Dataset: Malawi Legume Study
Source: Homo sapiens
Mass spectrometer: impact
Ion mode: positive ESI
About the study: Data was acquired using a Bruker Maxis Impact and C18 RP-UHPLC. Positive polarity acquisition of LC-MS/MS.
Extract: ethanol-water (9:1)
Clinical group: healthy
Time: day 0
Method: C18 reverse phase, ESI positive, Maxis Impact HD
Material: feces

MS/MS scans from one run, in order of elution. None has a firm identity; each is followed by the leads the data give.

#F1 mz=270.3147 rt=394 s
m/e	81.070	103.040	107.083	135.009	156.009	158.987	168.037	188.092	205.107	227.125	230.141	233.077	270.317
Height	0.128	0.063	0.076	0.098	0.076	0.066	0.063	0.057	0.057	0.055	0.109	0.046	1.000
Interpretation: Ion formula C18H40N+; adduct and structure open. This scan alone may not settle the call.

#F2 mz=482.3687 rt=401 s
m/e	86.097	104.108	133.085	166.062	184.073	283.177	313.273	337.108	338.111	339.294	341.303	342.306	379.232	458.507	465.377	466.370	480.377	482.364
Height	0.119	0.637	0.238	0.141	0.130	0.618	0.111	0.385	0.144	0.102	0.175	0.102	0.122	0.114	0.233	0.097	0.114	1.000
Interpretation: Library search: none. No confident formula. Small ions: 104.108 C5H14NO+, 86.097 C5H12N+.

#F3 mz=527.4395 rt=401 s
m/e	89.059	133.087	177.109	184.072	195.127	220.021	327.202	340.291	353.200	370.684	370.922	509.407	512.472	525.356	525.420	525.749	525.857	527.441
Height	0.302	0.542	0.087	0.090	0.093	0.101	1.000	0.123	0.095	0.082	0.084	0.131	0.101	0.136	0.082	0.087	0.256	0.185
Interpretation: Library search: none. No confident formula. Small ions: 89.059 C4H9O2+.

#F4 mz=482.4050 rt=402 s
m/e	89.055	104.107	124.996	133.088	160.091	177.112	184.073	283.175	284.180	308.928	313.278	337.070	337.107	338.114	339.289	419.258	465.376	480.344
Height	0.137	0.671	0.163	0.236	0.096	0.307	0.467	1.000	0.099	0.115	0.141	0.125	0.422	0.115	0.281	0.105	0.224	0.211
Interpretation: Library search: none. No confident formula. Losses from the precursor: NH3 to 465.376. Small ions: 104.107 C5H14NO+.

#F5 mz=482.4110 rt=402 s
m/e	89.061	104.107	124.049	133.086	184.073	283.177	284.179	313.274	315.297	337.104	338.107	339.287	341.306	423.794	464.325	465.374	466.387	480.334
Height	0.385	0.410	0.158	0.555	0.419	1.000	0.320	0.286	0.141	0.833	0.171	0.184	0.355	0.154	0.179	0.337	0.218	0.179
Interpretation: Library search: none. No confident formula. Small ions: 104.107 C5H14NO+.

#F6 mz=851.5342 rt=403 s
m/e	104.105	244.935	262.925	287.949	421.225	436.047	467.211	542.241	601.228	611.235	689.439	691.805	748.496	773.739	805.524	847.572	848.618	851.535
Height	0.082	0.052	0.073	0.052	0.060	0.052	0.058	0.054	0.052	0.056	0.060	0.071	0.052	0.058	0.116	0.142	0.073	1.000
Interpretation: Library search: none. No confident formula. Losses from the precursor: CH2O2 to 805.524.

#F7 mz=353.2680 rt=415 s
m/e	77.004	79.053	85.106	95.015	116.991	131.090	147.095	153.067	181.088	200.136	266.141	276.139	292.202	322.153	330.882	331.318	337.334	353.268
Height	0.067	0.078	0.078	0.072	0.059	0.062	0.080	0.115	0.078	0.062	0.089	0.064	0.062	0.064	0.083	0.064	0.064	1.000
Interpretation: Ion formula C21H37O4+; adduct and structure open. This scan alone may not settle the call.

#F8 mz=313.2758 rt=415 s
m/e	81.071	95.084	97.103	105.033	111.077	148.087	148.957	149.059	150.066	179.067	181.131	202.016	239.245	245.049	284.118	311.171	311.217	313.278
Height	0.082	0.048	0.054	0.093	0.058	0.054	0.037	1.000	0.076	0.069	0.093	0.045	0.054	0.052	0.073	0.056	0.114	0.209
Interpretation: Best ion formula, uncertain: C19H37O3+. This scan alone may not settle the call.

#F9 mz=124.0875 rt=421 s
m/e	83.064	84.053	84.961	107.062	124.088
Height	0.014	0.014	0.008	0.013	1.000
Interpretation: Best ion formula, uncertain: C6H10N3+.

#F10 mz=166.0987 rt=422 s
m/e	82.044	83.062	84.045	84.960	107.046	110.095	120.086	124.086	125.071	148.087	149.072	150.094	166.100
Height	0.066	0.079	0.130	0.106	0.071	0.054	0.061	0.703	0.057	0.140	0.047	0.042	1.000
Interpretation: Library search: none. Ranked ion formulas (unconfirmed): C8H12N3O+ 0.74. If right, neutral C8H11N3O, [M+H]+. Assuming C8H12N3O+: main product ions: 149.072 C8H9N2O+, 148.087 C8H10N3+, 125.071 C6H9N2O+, 124.086 C6H10N3+, 110.095 C7H12N+, 84.045 C4H6NO+. Losses from the precursor: H2O to 148.087.

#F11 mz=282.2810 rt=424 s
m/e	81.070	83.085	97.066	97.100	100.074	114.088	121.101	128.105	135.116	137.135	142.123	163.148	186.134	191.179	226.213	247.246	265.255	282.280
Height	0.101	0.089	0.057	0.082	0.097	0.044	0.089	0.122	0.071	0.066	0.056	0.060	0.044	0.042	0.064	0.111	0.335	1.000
ion	C6H9+	C6H11+	C6H9O+	C7H13+	C5H10NO+	-	C9H13+	-	C10H15+	-	C8H16NO+	-	-	-	-	-	C18H33O+ loss of NH3	C18H36NO+ precursor
Interpretation: Probably FA 18:1 amide, C18H35NO, as [M+H]+. Confidence 0.74.

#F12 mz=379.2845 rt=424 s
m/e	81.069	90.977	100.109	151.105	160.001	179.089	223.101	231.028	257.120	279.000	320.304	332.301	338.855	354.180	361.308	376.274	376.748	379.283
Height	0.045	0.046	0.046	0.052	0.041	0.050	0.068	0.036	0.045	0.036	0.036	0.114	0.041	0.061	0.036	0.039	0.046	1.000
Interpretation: Best ion formula, uncertain: C23H39O4+. This scan alone may not settle the call.

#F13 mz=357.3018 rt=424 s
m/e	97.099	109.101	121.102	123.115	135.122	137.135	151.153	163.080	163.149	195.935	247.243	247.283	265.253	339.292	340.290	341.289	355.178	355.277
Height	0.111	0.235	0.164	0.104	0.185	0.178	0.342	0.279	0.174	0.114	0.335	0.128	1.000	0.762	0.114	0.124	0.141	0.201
ion	-	C8H13+	C9H13+	-	-	-	-	-	C12H19+	-	C18H31+	-	C18H33O+ loss of C3H8O3	C21H39O3+ loss of H2O	-	-	-	-
Interpretation: C21H41O4+; most likely C21H40O4 as [M+H]+. No structure assigned. Class: Glycerolipids. This scan alone may not settle the call. Confidence 0.91.

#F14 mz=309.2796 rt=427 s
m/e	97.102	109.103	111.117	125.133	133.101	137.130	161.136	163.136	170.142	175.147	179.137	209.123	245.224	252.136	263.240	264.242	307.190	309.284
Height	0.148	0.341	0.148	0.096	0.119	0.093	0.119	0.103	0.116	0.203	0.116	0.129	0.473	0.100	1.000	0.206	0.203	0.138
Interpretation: Ion formula C20H37O2+; adduct and structure open. This scan alone may not settle the call. Some main peaks are unassigned, so the spectrum may be mixed.

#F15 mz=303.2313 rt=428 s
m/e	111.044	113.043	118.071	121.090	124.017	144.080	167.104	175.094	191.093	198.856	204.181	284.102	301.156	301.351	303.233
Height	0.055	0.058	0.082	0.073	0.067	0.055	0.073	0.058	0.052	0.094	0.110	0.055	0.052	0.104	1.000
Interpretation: Ion formula C20H31O2+; adduct and structure open. This scan alone may not settle the call.

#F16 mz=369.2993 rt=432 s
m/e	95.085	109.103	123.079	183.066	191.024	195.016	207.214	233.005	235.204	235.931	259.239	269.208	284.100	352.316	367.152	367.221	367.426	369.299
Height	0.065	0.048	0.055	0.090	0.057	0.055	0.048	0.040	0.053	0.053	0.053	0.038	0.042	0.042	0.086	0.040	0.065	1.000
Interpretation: Best ion formula, uncertain: C22H41O4+. This scan alone may not settle the call.

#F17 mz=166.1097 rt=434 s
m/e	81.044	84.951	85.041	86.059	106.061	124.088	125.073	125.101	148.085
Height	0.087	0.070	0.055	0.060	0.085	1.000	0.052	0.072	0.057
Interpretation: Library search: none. No confident formula.

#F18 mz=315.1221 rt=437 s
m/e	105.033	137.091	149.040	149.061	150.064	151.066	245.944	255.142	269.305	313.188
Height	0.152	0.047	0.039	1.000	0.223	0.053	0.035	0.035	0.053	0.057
ion	C7H5O+ benzoyl	-	-	C9H9O2+ (piece *CCOC(=O)c1ccccc1)	-	-	-	-	-	-
Interpretation: [M+H]+ of C18H18O5, probably Diethylene glycol dibenzoate, O=C(OCCOCCOC(=O)c1ccccc1)c1ccccc1. This scan alone may not settle the call. Confidence 0.83.
Possible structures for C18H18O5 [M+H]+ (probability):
- Diethylene glycol dibenzoate, O=C(OCCOCCOC(=O)c1ccccc1)c1ccccc1 (83%)
- not listed (17%)

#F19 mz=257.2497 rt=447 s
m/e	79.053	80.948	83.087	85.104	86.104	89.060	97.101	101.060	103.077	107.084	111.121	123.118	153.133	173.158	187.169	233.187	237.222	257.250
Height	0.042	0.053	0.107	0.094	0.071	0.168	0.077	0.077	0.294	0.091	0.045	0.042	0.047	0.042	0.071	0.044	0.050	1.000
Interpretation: Best ion formula, uncertain: C16H33O2+.

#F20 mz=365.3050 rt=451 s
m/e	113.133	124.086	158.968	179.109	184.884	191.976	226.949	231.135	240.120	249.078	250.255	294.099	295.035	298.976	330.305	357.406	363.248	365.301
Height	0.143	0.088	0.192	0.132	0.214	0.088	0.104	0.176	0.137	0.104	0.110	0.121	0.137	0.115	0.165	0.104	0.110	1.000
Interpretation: Best ion formula, uncertain: C23H41O3+. This scan alone may not settle the call.

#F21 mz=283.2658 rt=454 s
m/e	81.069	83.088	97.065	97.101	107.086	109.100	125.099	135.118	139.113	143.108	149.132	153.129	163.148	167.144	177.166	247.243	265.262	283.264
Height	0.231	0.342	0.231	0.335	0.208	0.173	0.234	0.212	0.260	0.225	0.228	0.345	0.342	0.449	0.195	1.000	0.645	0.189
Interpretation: Ion formula C18H35O2+; adduct and structure open. This scan alone may not settle the call. Some main peaks are unassigned, so the spectrum may be mixed.

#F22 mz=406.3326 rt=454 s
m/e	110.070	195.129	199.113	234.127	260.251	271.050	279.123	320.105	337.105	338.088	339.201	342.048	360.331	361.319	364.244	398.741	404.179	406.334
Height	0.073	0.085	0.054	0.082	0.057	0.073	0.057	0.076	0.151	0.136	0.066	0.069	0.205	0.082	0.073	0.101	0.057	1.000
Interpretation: Best ion formula, uncertain: C25H44NO3+. This scan alone may not settle the call.

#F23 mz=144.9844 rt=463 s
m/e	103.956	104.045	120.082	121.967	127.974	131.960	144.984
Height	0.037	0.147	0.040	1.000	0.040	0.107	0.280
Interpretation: Best ion formula, uncertain: C5H2N2NaS+. Some main peaks are unassigned, so the spectrum may be mixed.

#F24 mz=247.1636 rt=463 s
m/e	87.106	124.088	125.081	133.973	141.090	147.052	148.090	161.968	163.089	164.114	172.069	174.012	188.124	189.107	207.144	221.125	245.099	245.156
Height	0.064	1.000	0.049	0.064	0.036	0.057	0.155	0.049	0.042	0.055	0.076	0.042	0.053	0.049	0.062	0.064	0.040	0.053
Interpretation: Best ion formula, uncertain: C11H23N2O4+. This scan alone may not settle the call. Confidence 0.57.

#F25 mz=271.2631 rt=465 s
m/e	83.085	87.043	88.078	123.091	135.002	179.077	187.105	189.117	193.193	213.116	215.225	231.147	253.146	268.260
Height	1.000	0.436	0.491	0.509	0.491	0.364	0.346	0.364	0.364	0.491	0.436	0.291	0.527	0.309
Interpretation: Best ion formula, uncertain: C17H35O2+.
